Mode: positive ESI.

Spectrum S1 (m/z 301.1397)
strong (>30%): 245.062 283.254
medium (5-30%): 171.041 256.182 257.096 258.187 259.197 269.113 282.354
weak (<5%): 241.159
Best ion formula, uncertain: C16H22NaO4+. Another ion of the same compound would help confirm this. Some main peaks are unassigned, so the spectrum may be mixed. Observed at 715 s.

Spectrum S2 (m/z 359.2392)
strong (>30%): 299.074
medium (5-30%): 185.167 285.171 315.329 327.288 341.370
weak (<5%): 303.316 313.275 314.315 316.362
Likely siloxane background ion. A better scan would help confirm this. Estimated probability 0.93. Observed at 714 s.

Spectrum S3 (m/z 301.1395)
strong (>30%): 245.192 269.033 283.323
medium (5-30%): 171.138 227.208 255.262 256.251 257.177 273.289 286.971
Best ion formula, uncertain: C16H22NaO4+. Another ion of the same compound would help confirm this. Some main peaks are unassigned, so the spectrum may be mixed. Observed at 719 s.

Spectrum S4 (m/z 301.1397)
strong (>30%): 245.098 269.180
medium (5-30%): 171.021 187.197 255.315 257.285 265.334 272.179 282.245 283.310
Best ion formula, uncertain: C16H22NaO4+. Another ion of the same compound would help confirm this. Some main peaks are unassigned, so the spectrum may be mixed. Observed at 713 s.

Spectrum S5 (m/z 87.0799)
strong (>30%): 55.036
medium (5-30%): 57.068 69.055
Composition C5H11O+; not identified further. A better scan would help confirm this. Some main peaks are unassigned, so the spectrum may be mixed. Observed at 721 s.

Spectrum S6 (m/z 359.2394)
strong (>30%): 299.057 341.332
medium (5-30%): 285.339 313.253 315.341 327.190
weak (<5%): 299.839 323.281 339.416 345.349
Likely siloxane background ion. A better scan would help confirm this. Estimated probability 0.93. Observed at 709 s.

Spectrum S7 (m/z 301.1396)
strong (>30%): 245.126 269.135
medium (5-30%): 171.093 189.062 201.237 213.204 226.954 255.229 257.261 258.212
Best ion formula, uncertain: C16H22NaO4+. Another ion of the same compound would help confirm this. Some main peaks are unassigned, so the spectrum may be mixed. Observed at 716 s.

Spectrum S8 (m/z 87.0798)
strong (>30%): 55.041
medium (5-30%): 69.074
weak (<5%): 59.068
Composition C5H11O+; not identified further. A better scan would help confirm this. Some main peaks are unassigned, so the spectrum may be mixed. Observed at 729 s.

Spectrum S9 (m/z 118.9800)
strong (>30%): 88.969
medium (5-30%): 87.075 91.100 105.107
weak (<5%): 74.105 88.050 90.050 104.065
Likely inorganic or metal-containing ion. A better scan would help confirm this. Estimated probability 0.78. Observed at 719 s.

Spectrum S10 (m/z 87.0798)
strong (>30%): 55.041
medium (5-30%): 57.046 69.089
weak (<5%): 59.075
Best ion formula, uncertain: C5H11O+. A better scan would help confirm this. Some main peaks are unassigned, so the spectrum may be mixed. Observed at 727 s.

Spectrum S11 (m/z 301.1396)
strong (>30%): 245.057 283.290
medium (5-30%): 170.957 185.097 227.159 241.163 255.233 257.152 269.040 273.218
Best ion formula, uncertain: C16H22NaO4+. Another ion of the same compound would help confirm this. Some main peaks are unassigned, so the spectrum may be mixed. Observed at 714 s.

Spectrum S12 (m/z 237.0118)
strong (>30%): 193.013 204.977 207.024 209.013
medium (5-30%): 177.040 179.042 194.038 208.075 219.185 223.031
Likely inorganic or metal-containing ion. A better scan would help confirm this. Estimated probability 0.75. Observed at 720 s.

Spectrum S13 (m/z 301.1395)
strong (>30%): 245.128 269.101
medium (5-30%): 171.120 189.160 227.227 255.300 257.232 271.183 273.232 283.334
Composition C16H22NaO4+; not identified further. Another ion of the same compound would help confirm this. Some main peaks are unassigned, so the spectrum may be mixed. Observed at 721 s.

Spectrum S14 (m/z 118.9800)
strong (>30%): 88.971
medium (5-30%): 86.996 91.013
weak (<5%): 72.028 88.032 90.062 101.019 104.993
Likely inorganic or metal-containing ion. A better scan would help confirm this. Estimated probability 0.78. Observed at 710 s.

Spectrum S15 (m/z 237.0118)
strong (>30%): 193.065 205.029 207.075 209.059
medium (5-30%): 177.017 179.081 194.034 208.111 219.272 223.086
Likely inorganic or metal-containing ion. A better scan would help confirm this. Estimated probability 0.72. Observed at 724 s.

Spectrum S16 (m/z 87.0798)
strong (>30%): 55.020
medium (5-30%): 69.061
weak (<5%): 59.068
Best ion formula, uncertain: C5H11O+. Some main peaks are unassigned, so the spectrum may be mixed. Observed at 730 s.

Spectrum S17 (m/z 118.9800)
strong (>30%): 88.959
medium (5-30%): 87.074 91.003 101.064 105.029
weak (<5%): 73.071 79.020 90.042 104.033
Likely inorganic or metal-containing ion. A better scan would help confirm this. Estimated probability 0.78. Observed at 722 s.

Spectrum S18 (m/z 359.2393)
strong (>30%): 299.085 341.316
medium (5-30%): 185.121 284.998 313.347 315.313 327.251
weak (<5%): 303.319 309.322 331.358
Likely siloxane background ion. A better scan would help confirm this. Estimated probability 0.93. Observed at 710 s.

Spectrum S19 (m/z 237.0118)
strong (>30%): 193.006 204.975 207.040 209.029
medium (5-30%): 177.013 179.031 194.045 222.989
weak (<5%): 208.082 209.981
Likely inorganic or metal-containing ion. A better scan would help confirm this. Estimated probability 0.77. Observed at 725 s.

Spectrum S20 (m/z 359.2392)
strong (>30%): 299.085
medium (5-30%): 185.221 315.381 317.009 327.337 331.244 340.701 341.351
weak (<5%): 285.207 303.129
Likely siloxane background ion. A better scan would help confirm this. Estimated probability 0.93. Observed at 711 s.

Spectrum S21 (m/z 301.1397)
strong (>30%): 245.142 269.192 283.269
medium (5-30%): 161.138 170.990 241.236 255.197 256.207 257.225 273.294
Best ion formula, uncertain: C16H22NaO4+. Another ion of the same compound would help confirm this. Some main peaks are unassigned, so the spectrum may be mixed. Observed at 712 s.

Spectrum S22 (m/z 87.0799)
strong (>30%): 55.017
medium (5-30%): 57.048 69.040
Best ion formula, uncertain: C5H11O+. Some main peaks are unassigned, so the spectrum may be mixed. Observed at 731 s.

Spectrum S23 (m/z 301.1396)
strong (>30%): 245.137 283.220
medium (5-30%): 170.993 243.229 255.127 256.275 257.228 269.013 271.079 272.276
Composition C16H22NaO4+; not identified further. Another ion of the same compound would help confirm this. Some main peaks are unassigned, so the spectrum may be mixed. Observed at 717 s.

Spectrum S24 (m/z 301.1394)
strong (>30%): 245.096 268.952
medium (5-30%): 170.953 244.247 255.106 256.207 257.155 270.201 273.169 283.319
Best ion formula, uncertain: C16H22NaO4+. Another ion of the same compound would help confirm this. Some main peaks are unassigned, so the spectrum may be mixed. Observed at 722 s.

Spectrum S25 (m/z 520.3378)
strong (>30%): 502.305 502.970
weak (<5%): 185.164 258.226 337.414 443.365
Best ion formula, uncertain: C26H51NO7P+. A better scan would help confirm this. Some main peaks are unassigned, so the spectrum may be mixed. Observed at 729 s.

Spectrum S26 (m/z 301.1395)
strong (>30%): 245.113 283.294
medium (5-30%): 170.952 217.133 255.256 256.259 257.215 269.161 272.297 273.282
Composition C16H22NaO4+; not identified further. Another ion of the same compound would help confirm this. Some main peaks are unassigned, so the spectrum may be mixed. Observed at 718 s.

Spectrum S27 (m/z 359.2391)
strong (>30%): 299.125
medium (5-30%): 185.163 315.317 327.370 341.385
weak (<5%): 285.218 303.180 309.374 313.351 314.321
Likely siloxane background ion. A better scan would help confirm this. Estimated probability 0.93. Observed at 712 s.

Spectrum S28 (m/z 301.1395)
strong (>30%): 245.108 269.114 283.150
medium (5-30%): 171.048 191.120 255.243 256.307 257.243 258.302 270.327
Best ion formula, uncertain: C16H22NaO4+. Another ion of the same compound would help confirm this. Some main peaks are unassigned, so the spectrum may be mixed. Observed at 723 s.

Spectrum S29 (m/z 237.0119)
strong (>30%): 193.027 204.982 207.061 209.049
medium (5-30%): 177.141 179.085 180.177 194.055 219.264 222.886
Likely inorganic or metal-containing ion. A better scan would help confirm this. Estimated probability 0.69. Observed at 721 s.

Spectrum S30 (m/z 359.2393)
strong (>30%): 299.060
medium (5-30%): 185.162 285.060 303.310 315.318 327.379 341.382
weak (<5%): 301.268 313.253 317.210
Likely siloxane background ion. A better scan would help confirm this. Estimated probability 0.93. Observed at 713 s.

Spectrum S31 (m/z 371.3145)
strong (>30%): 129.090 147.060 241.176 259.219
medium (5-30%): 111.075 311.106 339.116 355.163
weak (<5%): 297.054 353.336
Best ion formula, uncertain: C22H43O4+. A better scan would help confirm this. Some main peaks are unassigned, so the spectrum may be mixed. Observed at 709 s.

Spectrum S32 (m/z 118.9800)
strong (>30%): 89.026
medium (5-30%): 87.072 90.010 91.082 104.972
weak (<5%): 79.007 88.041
Likely inorganic or metal-containing ion. A better scan would help confirm this. Estimated probability 0.78. Observed at 716 s.

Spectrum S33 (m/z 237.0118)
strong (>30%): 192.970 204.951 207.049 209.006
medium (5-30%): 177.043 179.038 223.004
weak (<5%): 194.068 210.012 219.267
Likely inorganic or metal-containing ion. A better scan would help confirm this. Estimated probability 0.77. Observed at 726 s.

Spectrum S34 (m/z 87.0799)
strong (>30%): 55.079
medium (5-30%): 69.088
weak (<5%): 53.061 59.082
Best ion formula, uncertain: C5H11O+. A better scan would help confirm this. Some main peaks are unassigned, so the spectrum may be mixed. Observed at 717 s.

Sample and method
Organism: Homo sapiens
MS platform: LTQ Orbitrap Velos (Thermo Scientific)
Material: maternal plasma
Project: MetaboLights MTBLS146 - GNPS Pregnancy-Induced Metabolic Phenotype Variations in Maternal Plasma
Keywords: Homo sapiens
